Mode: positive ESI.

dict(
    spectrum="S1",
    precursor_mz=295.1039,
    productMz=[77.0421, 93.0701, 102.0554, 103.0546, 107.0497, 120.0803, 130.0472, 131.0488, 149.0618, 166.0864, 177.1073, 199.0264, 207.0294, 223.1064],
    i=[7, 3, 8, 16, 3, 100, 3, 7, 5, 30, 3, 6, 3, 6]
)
By mass alone: 103.0546 C8H7+, 102.0554 C4H8NO2+. Formula candidates: C12H15N4O5+ (72% of fragment height). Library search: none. It comes off at 8.4 min.

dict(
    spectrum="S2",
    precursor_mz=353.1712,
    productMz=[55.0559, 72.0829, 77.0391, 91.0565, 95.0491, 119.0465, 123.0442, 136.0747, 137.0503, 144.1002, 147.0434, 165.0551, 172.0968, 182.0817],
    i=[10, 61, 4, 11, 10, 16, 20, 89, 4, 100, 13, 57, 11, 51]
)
Likely formula C17H24N2O6 ([M+H]+, ion C17H25N2O6+). It comes off at 8.2 min.

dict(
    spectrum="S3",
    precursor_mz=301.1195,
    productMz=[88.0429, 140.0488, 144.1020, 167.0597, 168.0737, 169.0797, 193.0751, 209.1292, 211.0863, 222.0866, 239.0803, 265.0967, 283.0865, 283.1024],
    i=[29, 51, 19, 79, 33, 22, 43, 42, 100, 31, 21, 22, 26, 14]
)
Tentative composition C16H17N2O4+. It comes off at 8.1 min.
Structure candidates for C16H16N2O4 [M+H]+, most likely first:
3,4,5-trihydroxy-1-(9H-pyrido[3,4-b]indol-1-yl)pentan-1-one, O=C(CC(O)C(O)CO)c1nccc2c1[nH]c1ccccc12 0.45
none of these 0.55
Peaks:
140.0488: C10H6N+ (loss of C6H11NO4)
167.0597: C11H7N2+ (loss of C5H10O4)
193.0751: C13H9N2+ (loss of C3H8O4)
211.0863: C13H11N2O+ (loss of C3H6O3)
239.0803: C14H11N2O2+ (loss of C2H6O2)
265.0967: C16H13N2O2+ (loss of 2 H2O)
283.0865: C16H13NO4+•

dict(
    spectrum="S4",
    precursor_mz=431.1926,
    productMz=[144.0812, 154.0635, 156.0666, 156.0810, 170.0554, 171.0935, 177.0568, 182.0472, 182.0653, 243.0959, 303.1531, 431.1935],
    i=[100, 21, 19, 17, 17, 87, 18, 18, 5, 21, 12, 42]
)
Tentative composition C21H27N4O6+. It comes off at 8.7 min.
Peaks:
144.0812: C10H10N+
154.0635: C8H10O3+•
156.0666: C7H10NO3+
156.0810: C11H10N+
170.0554: C6H8N3O3+
177.0568: C13H7N+•
182.0472: C11H6N2O+•
182.0653: C5H12NO6+
431.1935: precursor

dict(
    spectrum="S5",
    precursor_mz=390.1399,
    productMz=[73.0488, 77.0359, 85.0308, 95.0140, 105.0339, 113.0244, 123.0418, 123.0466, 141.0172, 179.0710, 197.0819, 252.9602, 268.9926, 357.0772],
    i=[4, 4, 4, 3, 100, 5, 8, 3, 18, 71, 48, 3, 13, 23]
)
Formula candidates: C13H26N3NaO7P+ (66% of fragment height). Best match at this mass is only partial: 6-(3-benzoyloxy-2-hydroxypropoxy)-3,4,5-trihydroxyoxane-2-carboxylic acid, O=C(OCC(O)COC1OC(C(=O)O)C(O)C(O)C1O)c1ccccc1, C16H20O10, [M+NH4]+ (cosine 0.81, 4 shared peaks). It comes off at 8.5 min.

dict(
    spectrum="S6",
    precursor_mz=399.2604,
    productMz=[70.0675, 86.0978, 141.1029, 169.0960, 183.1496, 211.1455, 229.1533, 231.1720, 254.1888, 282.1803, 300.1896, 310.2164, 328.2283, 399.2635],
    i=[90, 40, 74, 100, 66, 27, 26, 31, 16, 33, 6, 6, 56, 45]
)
The ion is C19H35N4O5+. It comes off at 7.8 min.
Peaks:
86.0978: C5H12N+
141.1029: C7H13N2O+
183.1496: C10H19N2O+
211.1455: C11H19N2O2+ (loss of C8H16N2O3)
231.1720: C11H23N2O3+ (loss of C8H12N2O2)
282.1803: C14H24N3O3+ (loss of C5H11NO2)
328.2283: C19H28N4O+•
399.2635: precursor

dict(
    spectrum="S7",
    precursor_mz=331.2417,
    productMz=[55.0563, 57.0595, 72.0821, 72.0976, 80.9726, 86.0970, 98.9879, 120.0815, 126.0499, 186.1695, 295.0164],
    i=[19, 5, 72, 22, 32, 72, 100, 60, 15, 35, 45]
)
The ion is C16H32N3O4+. The selected precursor is its M+1 isotope peak. It comes off at 8.3 min.

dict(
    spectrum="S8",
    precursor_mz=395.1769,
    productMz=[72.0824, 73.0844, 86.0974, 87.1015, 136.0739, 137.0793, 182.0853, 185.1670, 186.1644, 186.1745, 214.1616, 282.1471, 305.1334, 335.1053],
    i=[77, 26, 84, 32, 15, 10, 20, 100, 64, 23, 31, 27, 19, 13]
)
By mass alone: 86.0974 C5H12N+. Often a marker: 86.0974 (leucine or isoleucine immonium); isomers are possible. No formula scored well. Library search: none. It comes off at 8.0 min.

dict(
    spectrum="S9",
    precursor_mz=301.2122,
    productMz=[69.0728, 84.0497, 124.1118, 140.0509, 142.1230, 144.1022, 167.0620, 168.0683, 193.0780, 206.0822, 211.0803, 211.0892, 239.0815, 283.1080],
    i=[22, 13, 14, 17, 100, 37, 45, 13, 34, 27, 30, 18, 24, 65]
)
Tentative composition C15H29N2O4+. Much of the strong signal is not assigned to this ion. It comes off at 8.4 min.

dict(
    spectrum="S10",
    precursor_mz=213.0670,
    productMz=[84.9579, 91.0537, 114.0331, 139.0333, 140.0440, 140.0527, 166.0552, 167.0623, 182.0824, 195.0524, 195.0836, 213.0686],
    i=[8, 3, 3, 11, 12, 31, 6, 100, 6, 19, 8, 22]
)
Tentative composition C12H9N2O2+. This spectrum alone may not be enough to confirm it. It comes off at 8.5 min.

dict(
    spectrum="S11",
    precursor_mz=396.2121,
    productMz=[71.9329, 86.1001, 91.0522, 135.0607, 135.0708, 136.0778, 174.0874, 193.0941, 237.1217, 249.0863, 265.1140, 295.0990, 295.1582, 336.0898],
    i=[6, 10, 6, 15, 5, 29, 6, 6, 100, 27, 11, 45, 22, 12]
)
Likely formula C19H29N3O6 ([M+H]+, ion C19H30N3O6+). It comes off at 7.9 min.

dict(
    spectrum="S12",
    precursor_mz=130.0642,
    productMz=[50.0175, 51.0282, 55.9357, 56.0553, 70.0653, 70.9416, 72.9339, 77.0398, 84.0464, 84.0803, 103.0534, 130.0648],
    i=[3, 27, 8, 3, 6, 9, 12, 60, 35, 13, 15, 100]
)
The ion is C9H8N+. It comes off at 8.0 min.

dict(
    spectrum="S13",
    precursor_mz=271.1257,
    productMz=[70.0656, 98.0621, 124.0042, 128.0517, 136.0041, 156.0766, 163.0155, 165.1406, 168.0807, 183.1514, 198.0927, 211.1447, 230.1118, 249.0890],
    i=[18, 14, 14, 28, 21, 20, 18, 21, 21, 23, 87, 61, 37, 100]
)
By mass alone: 70.0656 C4H8N+. Often a marker: 70.0656 (proline immonium); isomers are possible. No formula scored well. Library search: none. It comes off at 7.9 min.

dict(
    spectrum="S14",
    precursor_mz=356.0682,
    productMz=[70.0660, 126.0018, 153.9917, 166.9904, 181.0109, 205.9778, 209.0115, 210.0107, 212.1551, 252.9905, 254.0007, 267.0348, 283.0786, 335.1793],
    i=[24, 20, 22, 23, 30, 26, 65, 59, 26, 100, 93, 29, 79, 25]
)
Mass differences fit C6H10O4 to 210.0107. By mass alone: 70.0660 C4H8N+. Often a marker: 70.0660 (proline immonium); isomers are possible. No formula scored well. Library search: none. It comes off at 7.8 min.

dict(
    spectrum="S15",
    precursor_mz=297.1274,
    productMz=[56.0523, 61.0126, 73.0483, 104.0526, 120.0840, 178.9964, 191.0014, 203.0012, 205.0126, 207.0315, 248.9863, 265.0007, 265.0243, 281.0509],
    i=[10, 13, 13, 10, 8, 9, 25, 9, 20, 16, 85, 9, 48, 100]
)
Reads as siloxane background ion. It comes off at 8.3 min.

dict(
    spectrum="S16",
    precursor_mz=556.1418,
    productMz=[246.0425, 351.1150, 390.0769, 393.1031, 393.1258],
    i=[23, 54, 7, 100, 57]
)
Formula candidates: C22H26N3O14+ (100% of fragment height). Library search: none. It comes off at 8.4 min.

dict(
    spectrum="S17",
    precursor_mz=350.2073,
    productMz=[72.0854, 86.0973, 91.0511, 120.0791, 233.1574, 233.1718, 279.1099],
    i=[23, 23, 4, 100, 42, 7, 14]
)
Tentative composition C18H28N3O4+. It comes off at 8.3 min.
Structure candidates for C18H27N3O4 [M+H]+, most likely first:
Phe-Leu-Ala, CC(C)CC(NC(=O)C(N)Cc1ccccc1)C(=O)NC(C)C(=O)O 0.07
Phe-Ala-Ile, CCC(C)C(NC(=O)C(C)NC(=O)C(N)Cc1ccccc1)C(=O)O 0.07
Phe-Ala-Leu, CC(C)CC(NC(=O)C(C)NC(=O)C(N)Cc1ccccc1)C(=O)O 0.07
Phe-Ile-Ala, CCC(C)C(NC(=O)C(N)Cc1ccccc1)C(=O)NC(C)C(=O)O 0.06
CC(C)C(NC(=O)C(N)Cc1ccccc1)C(=O)NC(C)(C)C(=O)O (in silico) 0.04
none of these 0.69
Peaks:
86.0973: C5H12N+
91.0511: C2H7N2O2+

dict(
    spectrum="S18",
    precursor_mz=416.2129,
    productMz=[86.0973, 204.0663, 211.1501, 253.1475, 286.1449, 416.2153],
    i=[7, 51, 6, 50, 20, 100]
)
Likely formula C20H31N3O5 ([M+Na]+, ion C20H31N3NaO5+). This ion alone may not settle the call. It comes off at 8.0 min.
Peaks:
86.0973: C5H12N+
204.0663: C11H10NO3+
211.1501: C16H19+
253.1475: C17H19NO+•
286.1449: C17H20NO3+ (loss of C3H11N2NaO2)
416.2153: precursor

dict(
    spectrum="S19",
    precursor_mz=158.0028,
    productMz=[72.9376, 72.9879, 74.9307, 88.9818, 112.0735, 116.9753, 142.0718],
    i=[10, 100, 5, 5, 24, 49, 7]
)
Reads as inorganic or metal-containing ion. It comes off at 8.3 min.

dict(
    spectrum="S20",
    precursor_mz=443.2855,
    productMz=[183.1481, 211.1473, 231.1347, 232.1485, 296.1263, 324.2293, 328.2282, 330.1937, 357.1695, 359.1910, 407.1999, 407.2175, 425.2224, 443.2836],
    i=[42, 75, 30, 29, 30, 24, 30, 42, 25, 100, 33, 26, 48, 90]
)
No formula scored well. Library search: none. It comes off at 8.7 min.

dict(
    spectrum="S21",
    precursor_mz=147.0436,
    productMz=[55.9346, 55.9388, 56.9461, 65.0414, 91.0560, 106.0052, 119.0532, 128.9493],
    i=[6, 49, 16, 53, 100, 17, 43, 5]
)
The ion is C9H7O2+. A better scan would help confirm this. Much of the strong signal is not assigned to this ion. It comes off at 8.0 min.

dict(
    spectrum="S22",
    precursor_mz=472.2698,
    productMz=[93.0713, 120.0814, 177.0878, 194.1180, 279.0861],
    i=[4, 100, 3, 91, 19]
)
Tentative composition C27H38NO6+. It comes off at 8.7 min.
Peaks:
120.0814: C8H10N+
194.1180: C11H16NO2+
279.0861: C14H15O6+ (loss of C13H23N)

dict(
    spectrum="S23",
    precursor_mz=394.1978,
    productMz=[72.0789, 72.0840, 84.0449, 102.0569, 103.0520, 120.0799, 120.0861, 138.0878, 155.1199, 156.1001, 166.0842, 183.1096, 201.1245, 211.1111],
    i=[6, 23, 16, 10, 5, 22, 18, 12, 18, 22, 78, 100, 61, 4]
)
Tentative composition C19H28N3O6+. This spectrum alone may not be enough to confirm it. It comes off at 8.5 min.
Peaks:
84.0449: C4H6NO+
120.0799: C8H10N+
138.0878: C3H12N3O3+
201.1245: C9H17N2O3+ (loss of C10H11NO3)

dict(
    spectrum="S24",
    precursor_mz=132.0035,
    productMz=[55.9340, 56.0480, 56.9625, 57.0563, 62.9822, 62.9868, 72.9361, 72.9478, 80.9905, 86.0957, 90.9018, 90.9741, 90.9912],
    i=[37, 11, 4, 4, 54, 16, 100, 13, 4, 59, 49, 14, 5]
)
Reads as inorganic or metal-containing ion. It comes off at 8.2 min.

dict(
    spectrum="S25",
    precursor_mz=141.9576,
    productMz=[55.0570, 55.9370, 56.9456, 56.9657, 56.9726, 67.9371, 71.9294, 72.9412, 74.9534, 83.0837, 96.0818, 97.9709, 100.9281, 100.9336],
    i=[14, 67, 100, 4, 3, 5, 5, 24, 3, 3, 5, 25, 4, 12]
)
Reads as inorganic or metal-containing ion. It comes off at 8.0 min.

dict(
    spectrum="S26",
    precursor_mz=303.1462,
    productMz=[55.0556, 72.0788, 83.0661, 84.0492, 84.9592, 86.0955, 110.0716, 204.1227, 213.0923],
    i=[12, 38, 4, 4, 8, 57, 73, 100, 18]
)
Tentative composition C15H19N4O3+. A better scan would help confirm this. It comes off at 8.5 min.

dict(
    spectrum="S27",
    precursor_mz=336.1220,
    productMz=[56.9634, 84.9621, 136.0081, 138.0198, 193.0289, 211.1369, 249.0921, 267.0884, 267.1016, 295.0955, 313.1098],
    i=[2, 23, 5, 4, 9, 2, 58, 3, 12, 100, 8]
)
Formula candidates: C20H18NO4+ (69% of fragment height); C12H22N3O6S+ (73% of fragment height). If C20H18NO4+: fragments: 295.0955 C18H15O4+, 267.1016 C17H15O3+, 249.0921 C17H13O2+. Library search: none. It comes off at 7.8 min.

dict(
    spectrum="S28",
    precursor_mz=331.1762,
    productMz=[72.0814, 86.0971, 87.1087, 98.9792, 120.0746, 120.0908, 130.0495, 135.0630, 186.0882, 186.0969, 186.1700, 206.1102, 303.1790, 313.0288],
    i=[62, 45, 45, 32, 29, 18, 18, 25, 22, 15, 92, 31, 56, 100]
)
By mass alone: 86.0971 C5H12N+, 72.0814 C4H10N+. Often a marker: 86.0971 (leucine or isoleucine immonium); isomers are possible. No formula scored well. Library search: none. It comes off at 8.4 min.

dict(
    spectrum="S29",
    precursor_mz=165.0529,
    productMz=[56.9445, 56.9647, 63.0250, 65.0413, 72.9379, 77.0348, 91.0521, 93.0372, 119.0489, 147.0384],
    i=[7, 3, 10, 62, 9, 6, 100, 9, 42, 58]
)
Mass differences fit CH2O2 to 119.0489, C2H2O3 to 91.0521. No formula scored well. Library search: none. It comes off at 8.0 min.

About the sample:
Source given for the study: vinegar
MS platform: Agilent 5977B,  TripleTOF5600
Sample metadata: material: commercial vinegar
Study: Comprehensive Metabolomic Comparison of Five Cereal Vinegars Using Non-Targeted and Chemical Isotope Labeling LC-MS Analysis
Keywords: GC-MS, LC-MS
Accession: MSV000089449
